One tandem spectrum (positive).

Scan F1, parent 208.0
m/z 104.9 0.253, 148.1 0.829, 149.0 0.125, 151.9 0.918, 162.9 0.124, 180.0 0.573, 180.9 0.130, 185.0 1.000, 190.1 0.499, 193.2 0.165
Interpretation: Reads as inorganic or metal-containing ion. (p = 0.65). It comes off at 181 s.

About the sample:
Instrument: LTQ Advantage Max spectrometer
Run type: standard
Method: LTQ Advantage Max
Study: Cyanobacteria, secondary metabolites
Accession: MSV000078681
